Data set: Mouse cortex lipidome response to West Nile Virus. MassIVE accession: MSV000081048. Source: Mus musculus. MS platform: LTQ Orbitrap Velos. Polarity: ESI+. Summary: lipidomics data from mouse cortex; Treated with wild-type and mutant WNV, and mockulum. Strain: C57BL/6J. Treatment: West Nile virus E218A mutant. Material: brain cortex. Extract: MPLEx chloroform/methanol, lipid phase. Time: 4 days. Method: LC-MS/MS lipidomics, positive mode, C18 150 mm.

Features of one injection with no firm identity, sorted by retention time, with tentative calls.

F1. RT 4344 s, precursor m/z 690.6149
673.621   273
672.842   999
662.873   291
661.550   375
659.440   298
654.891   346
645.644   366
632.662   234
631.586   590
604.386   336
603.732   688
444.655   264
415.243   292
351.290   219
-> Tentative composition C47H80NO2+. A better scan would help confirm this.

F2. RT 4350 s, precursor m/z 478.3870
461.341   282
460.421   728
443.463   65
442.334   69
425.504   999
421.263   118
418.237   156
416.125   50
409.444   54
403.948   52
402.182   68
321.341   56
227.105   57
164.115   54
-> Tentative composition C29H52NO4+. A better scan would help confirm this.

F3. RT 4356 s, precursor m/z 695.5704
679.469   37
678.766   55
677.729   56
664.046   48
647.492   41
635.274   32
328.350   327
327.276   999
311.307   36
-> Ion formula C47H76NaO2+; adduct and structure open. A better scan would help confirm this.

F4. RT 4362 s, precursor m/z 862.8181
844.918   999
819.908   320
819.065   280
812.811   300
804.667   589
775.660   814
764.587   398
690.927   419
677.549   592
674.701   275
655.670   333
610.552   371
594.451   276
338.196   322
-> Tentative composition C55H108NO5+. A better scan would help confirm this.

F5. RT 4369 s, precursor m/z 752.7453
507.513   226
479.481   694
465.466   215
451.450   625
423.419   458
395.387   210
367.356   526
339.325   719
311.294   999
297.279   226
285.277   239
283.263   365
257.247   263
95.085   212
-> Tentative composition C48H98NO4+.
Peak formulas, by exact mass: 507.513 = C34H67O2+; 479.481 = C32H63O2+; 465.466 = C31H61O2+; 451.450 = C30H59O2+; 423.419 = C28H55O2+; 395.387 = C26H51O2+; 367.356 = C24H47O2+; 339.325 = C22H43O2+; 311.294 = C20H39O2+; 297.279 = C19H37O2+; 285.277 = C18H37O2+; 283.263 = C18H35O2+; 257.247 = C16H33O2+; 95.085 = C7H11+

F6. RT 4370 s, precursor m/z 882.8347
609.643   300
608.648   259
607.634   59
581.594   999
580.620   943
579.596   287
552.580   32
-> Tentative composition C55H110NO6+. The selected precursor is its M+2 isotope peak.

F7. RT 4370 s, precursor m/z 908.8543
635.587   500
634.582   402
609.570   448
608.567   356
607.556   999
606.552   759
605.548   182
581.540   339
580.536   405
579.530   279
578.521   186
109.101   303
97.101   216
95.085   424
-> Tentative composition C57H112NO6+. The selected precursor is its M+2 isotope peak.

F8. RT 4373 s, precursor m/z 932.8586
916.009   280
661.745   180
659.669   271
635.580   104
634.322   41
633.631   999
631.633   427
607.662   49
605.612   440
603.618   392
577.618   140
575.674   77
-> Tentative composition C59H114NO6+.

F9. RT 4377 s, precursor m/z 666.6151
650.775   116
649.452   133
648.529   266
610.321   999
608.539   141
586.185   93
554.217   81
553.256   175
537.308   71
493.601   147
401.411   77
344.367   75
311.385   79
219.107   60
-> Tentative composition C45H80NO2+. A better scan would help confirm this.

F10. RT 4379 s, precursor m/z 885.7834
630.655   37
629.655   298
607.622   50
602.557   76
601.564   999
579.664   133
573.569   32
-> Ion formula C55H106NaO6+; adduct and structure open. A better scan would help confirm this.

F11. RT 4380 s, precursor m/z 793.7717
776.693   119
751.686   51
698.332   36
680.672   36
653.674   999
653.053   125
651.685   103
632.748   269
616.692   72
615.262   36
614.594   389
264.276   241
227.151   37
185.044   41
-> Tentative composition C50H101N2O4+. A better scan would help confirm this.

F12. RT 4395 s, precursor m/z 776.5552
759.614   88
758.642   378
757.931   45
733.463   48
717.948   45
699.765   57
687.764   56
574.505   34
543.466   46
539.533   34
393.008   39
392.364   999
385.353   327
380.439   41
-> A weak lead: PE 40:5, C45H80NO8P, [M+H-H2O]+.

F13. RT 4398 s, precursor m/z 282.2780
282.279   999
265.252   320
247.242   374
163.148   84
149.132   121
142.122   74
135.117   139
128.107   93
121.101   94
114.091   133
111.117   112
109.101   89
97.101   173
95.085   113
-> A weak lead: FA 18:1 amide, C18H35NO, [M+H]+.
Peak formulas, by exact mass: 282.279 = precursor; 265.252 = C18H33O+ loss of NH3; 247.242 = C18H31+ loss of H2O + NH3; 149.132 = C11H17+ loss of C7H19NO; 142.122 = C8H16NO+ loss of C10H20; 135.117 = C10H15+ loss of C8H21NO; 128.107 = C7H14NO+ loss of C11H22; 121.101 = C9H13+ loss of C9H23NO; 114.091 = C6H12NO+ loss of C12H24; 111.117 = C8H15+ loss of C10H21NO; 109.101 = C8H13+ loss of C10H23NO; 97.101 = C7H13+ loss of C11H23NO; 95.085 = C7H11+ loss of C11H25NO

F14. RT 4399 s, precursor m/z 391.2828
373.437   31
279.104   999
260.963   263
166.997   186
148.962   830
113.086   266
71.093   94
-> Tentative composition C24H39O4+. A better scan would help confirm this. Much of the strong signal is not assigned to this ion.

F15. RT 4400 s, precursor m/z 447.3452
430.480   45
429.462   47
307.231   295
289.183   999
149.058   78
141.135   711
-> Tentative composition C28H47O4+. A better scan would help confirm this.

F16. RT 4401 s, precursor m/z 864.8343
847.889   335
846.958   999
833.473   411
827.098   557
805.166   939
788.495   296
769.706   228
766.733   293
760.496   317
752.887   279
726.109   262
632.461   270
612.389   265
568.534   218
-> Tentative composition C55H110NO5+. A better scan would help confirm this.

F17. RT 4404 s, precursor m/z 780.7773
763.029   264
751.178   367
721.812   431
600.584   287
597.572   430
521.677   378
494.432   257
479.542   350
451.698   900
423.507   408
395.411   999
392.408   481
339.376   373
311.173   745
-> Tentative composition C50H102NO4+. A better scan would help confirm this.

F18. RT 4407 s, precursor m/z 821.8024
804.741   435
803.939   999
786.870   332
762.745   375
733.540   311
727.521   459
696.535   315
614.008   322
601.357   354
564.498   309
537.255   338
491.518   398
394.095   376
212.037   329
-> Tentative composition C52H105N2O4+. Another ion of the same compound would help confirm this.

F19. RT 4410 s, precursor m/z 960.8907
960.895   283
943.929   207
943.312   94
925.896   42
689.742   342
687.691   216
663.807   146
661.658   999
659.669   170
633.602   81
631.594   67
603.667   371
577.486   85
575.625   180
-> Tentative composition C61H118NO6+.

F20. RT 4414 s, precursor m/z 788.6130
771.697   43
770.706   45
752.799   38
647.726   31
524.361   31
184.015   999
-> A weak lead: PC 36:1, C44H86NO8P, [M+H]+. A better scan would help confirm this.
Peak formulas, by exact mass: 184.015 = C7H7NO3P+

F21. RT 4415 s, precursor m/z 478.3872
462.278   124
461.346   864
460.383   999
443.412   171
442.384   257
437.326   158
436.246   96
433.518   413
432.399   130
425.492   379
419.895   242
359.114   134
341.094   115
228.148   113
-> Tentative composition C29H52NO4+.

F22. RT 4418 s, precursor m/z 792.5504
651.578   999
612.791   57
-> Tentative composition C45H79NO8P+.

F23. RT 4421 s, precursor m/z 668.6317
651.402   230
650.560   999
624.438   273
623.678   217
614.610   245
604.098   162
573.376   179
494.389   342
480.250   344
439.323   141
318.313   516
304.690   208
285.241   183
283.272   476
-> Tentative composition C45H82NO2+. A better scan would help confirm this.

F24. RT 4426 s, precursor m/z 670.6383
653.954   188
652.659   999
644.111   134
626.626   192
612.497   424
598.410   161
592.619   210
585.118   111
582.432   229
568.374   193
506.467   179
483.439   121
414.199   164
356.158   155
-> Tentative composition C45H82NO2+. The selected precursor is its M+2 isotope peak.

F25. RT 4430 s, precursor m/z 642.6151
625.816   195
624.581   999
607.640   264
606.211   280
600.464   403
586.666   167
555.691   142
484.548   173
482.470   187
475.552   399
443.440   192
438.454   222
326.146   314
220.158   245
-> [M+NH4]+ of C43H76O2; a weak lead is Cholesteryl palmitate, CCCCCCCCCCCCCCCC(=O)OC1CCC2(C)C(=CCC3C2CCC2(C)C(C(C)CCCC(C)C)CCC32)C1 or something close to it.

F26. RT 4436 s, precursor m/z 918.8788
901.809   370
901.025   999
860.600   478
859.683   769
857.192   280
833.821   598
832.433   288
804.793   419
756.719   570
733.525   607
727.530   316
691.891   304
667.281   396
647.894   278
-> Tentative composition C59H116NO5+. A better scan would help confirm this.

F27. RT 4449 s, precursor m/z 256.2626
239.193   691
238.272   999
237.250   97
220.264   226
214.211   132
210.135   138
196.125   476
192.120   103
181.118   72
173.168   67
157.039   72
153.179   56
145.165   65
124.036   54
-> Tentative composition C16H34NO+. A better scan would help confirm this.

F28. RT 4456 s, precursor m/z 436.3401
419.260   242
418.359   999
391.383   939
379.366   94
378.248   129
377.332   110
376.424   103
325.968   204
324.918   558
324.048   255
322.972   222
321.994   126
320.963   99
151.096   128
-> Tentative composition C26H46NO4+. A better scan would help confirm this. Much of the strong signal is not assigned to this ion.

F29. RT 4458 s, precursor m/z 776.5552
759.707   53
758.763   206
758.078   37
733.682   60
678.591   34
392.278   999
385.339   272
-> Likely the lipid PE 40:5 (C45H80NO8P, [M+H-H2O]+).
Peak formulas, by exact mass: 392.278 = C23H38NO4+
